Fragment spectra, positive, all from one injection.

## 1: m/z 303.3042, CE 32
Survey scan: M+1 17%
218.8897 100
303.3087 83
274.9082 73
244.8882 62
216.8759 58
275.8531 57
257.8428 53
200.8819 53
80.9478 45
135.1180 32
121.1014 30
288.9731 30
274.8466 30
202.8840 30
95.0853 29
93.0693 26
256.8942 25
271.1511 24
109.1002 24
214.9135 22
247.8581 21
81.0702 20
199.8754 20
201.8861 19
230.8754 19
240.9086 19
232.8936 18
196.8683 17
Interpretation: Low-mass fragments fit 121.1014 C9H13+, 95.0853 C7H11+, 81.0702 C6H9+. Formula: undetermined. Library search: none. tR 1027 s.

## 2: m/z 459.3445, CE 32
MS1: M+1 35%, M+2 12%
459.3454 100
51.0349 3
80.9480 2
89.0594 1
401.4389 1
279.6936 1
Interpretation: The ion is C27H48NaO4+. Possibly formed in the source. tR 1029 s.

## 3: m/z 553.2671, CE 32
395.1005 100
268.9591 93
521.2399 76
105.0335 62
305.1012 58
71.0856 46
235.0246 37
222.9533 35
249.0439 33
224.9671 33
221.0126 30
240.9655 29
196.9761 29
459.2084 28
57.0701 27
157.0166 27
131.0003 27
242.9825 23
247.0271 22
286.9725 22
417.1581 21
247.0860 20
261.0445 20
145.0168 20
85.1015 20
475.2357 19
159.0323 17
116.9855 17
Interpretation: Mass differences fit CH4O to 521.2399. Low-mass fragments fit 85.1015 C6H13+, 71.0856 C5H11+, 57.0701 C4H9+. Formula: undetermined. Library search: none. The spectrum may be mixed. tR 1033 s.

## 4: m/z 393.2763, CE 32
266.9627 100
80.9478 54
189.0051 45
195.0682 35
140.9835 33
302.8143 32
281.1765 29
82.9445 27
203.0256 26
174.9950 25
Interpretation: Best ion formula, uncertain: C22H42KO3+. This ion alone may not settle the call. The spectrum may be mixed. tR 1032 s.

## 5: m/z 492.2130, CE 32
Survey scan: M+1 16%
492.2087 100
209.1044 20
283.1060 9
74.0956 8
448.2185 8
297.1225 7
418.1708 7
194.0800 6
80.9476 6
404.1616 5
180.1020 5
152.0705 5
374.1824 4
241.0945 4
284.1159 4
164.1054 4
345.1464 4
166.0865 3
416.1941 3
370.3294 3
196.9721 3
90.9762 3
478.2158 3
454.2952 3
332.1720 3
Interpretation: Low-mass fragments fit 166.0865 C9H12NO2+, 152.0705 C8H10NO2+. Formula: undetermined. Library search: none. tR 1026 s.

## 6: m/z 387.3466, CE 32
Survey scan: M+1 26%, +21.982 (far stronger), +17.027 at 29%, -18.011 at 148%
369.3360 100 C23H45O3+ loss of H2O
57.0702 57 C4H9+
71.0857 54 C5H11+
95.0856 52 C7H11+
85.1013 38 C6H13+
109.1015 37 C8H13+
97.1013 29 C7H13+
81.0699 28 C6H9+
83.0854 25 C6H11+
123.1172 22 C9H15+
111.1164 22 C8H15+
69.0702 16 C5H9+
67.0547 16 C5H7+
295.3031 15
137.1331 11 C10H17+
313.3097 7 C20H41O2+ loss of C3H6O2
125.1330 7 C9H17+
277.2906 7
369.4377 6
302.8010 6
369.2300 6
85.0648 6 C5H9O+
135.1175 5 C10H15+
151.1484 5 C11H19+
57.0341 4 C3H5O+
55.0543 4
161.1319 3
317.2738 3
Interpretation: Tentatively the lipid MG 20:0 (C23H46O4, [M+H]+). tR 1026 s.

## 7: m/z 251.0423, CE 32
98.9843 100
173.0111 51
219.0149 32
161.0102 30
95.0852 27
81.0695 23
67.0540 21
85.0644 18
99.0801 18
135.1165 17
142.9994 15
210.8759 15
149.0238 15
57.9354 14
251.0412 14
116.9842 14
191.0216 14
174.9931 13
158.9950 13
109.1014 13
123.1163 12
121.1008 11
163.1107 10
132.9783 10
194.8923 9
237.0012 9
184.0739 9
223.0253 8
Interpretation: Low-mass fragments fit 99.0801 C6H11O+, 85.0644 C5H9O+, 67.0540 C5H7+. Formula: undetermined. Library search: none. The spectrum may be mixed. tR 1031 s.

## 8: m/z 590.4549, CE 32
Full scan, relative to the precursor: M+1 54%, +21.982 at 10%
104.1070 100 C5H14NO+
590.4540 28 C32H65NO6P+ (precursor)
184.0735 20 C5H15NO4P+
86.0965 12 C5H12N+
125.0000 9 C2H6O4P+
60.0810 4
Interpretation: Tentatively the lipid LPC O-24:2 (C32H64NO6P, [M+H]+). tR 1029 s.

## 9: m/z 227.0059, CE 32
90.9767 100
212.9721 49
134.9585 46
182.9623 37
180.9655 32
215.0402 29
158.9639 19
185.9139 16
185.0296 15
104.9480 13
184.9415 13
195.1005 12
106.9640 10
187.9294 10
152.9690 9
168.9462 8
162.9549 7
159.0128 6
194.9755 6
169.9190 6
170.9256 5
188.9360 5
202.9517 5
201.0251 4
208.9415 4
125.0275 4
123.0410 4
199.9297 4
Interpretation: Reads as inorganic or metal-containing ion. The spectrum may be mixed. tR 1032 s.

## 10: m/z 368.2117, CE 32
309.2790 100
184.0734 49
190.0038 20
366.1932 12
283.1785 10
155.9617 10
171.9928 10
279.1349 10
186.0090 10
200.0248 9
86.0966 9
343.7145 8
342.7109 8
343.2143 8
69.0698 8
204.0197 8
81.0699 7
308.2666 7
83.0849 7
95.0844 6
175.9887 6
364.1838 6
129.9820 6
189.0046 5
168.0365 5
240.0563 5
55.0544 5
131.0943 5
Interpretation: Low-mass fragments fit 86.0966 C5H12N+, 81.0699 C6H9+, 69.0698 C5H9+. Formula: undetermined. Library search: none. The spectrum may be mixed. tR 1026 s.

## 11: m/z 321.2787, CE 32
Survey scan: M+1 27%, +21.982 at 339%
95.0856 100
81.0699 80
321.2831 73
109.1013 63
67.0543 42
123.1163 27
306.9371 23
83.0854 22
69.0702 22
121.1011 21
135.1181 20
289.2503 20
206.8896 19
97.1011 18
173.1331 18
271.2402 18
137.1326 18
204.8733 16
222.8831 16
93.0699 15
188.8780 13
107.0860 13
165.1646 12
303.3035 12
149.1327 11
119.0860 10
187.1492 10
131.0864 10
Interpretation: Candidate ion formulas, none certain: C21H37O2+ (67% of fragment height). If right, neutral C21H36O2, [M+H]+. If C21H37O2+: assigned ions: 173.1331 C13H17+, 165.1646 C12H21+, 149.1327 C11H17+, 137.1326 C10H17+, 131.0864 C10H11+, 123.1163 C9H15+, 121.1011 C9H13+, 119.0860 C9H11+, 109.1013 C8H13+, 107.0860 C8H11+, 97.1011 C7H13+, 95.0856 C7H11+, 93.0699 C7H9+, 83.0854 C6H11+, 81.0699 C6H9+, 69.0702 C5H9+, 67.0543 C5H7+. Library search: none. tR 1027 s.

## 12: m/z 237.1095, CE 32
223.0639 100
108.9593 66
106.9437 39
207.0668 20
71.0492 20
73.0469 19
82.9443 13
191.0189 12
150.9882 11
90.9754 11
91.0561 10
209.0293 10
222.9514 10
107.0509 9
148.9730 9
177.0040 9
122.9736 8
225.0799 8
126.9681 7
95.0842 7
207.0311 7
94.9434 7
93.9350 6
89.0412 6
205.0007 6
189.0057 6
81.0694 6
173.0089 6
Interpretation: Reads as siloxane background ion. A better scan would help confirm this. The spectrum may be mixed. tR 1029 s.

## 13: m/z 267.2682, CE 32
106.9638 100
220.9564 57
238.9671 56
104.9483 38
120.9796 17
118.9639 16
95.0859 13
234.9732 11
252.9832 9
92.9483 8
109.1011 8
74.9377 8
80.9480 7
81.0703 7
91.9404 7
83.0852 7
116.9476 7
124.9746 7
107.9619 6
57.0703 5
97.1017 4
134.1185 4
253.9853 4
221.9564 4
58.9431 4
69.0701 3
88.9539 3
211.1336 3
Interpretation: Best ion formula, uncertain: C18H35O+. Much of the strong signal is not assigned to this ion. The spectrum may be mixed. tR 1030 s.

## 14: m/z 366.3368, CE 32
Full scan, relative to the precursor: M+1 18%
366.3386 100 C23H44NO2+ (precursor)
307.2629 99 C20H35O2+ loss of C3H9N
138.0549 49
337.9329 32
95.0858 24 C7H11+
81.0699 22 C6H9+
219.8691 17
67.0544 16 C5H7+
80.9481 16
168.0654 16
109.1013 12 C8H13+
338.9312 11
203.8762 10
69.0701 9 C5H9+
319.9236 9
218.8674 8
90.9773 7
204.0898 6
126.0550 6 C6H8NO2+
336.9274 6
307.3409 6
158.9650 5
83.0850 5 C6H11+
82.9452 5
221.8861 5
55.0546 5 C4H7+
107.0852 4
60.0809 4
Interpretation: C23H44NO2+; most likely C23H44NO2 as [M]+. No structure assigned. tR 1028 s.

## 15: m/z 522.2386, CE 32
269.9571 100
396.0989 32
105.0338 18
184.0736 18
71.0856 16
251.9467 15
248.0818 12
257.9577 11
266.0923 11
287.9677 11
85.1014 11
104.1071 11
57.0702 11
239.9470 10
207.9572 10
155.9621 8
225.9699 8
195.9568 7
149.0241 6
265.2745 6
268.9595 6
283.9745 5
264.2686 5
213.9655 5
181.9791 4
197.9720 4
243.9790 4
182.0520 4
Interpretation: Low-mass fragments fit 104.1071 C5H14NO+, 85.1014 C6H13+, 71.0856 C5H11+, 57.0702 C4H9+. Formula: undetermined. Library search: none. tR 1031 s.

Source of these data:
Species: Homo sapiens
Acquired on: Thermo Q Exactive HF-X Orbitrap
Preparation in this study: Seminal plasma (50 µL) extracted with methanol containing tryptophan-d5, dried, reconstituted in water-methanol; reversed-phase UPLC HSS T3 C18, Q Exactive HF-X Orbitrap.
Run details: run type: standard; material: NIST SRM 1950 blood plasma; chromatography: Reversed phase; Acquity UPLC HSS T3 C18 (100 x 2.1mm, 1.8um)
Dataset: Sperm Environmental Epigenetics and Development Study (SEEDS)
